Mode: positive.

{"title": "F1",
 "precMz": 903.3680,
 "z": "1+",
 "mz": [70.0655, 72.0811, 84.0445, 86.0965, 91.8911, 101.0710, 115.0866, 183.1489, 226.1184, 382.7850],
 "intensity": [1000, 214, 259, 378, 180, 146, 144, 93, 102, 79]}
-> Small ions: 115.0866 C5H11N2O+, 101.0710 C4H9N2O+, 86.0965 C5H12N+, 84.0445 C4H6NO+, 72.0811 C4H10N+, 70.0655 C4H8N+. Possible markers: 86.0965 (leucine or isoleucine immonium), 84.0445 (glutamate or glutamine fragment), 70.0655 (proline immonium). Retention time: 4.1 min.

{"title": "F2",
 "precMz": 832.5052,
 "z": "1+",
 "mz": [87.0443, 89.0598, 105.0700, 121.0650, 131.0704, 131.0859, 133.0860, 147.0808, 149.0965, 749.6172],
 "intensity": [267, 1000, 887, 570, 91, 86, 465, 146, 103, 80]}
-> Likely formula C42H70O15 ([M+NH4]+, ion C42H74NO15+). Confidence 0.80. Retention time: 4.6 min.
Fragment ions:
149.0965 C10H13O+
147.0808 C10H11O+
133.0860 C6H13O3+
131.0859 C10H11+
131.0704 C6H11O3+
121.0650 C8H9O+
105.0700 C8H9+
89.0598 C4H9O2+
87.0443 C4H7O2+

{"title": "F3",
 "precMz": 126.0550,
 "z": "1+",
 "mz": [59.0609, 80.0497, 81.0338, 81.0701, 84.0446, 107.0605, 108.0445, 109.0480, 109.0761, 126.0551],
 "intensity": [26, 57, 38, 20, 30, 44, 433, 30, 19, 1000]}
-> Likely formula C6H7NO2 ([M+H]+, ion C6H8NO2+). Confidence 0.90. Retention time: 6.7 min.
Fragment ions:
126.0551 C6H8NO2+ (precursor)
108.0445 C6H6NO+ (H2O lost)
84.0446 C4H6NO+ (C2H2O lost)
81.0338 C5H5O+ (CH3NO lost)
80.0497 C5H6N+ (CH2O2 lost)
Chance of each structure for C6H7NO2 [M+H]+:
4-Aminocatechol, Nc1ccc(O)c(O)c1 0.10
3-aminobenzene-1,2-diol, Nc1cccc(O)c1O 0.03
4-aminobenzene-1,3-diol, Nc1ccc(O)cc1O 0.03
none of these 0.84

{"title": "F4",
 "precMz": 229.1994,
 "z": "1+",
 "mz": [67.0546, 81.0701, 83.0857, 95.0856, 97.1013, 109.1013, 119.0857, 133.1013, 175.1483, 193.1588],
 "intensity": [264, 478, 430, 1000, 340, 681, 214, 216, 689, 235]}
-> Composition C13H26NO2+; not identified further. Likely class: Fatty Acyls. The selected precursor is its M+1 isotope peak. Confidence 0.98. Retention time: 6.8 min.

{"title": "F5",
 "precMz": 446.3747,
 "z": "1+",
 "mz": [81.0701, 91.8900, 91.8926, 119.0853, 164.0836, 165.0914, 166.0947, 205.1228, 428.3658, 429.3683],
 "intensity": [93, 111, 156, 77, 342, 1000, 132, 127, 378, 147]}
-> Small ions: 165.0914 C10H13O2+, 119.0853 C9H11+, 81.0701 C6H9+. Retention time: 7.1 min.

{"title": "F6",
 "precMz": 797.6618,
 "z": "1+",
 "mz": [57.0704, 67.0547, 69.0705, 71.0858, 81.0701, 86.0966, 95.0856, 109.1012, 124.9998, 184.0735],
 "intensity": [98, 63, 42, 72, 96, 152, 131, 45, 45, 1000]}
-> Small ions: 95.0856 C7H11+, 86.0966 C5H12N+, 81.0701 C6H9+, 71.0858 C5H11+, 67.0547 C5H7+. Retention time: 8.1 min.

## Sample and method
Organism or sample type: Homo sapiens
MS platform: Q Exactive
Material: human milk
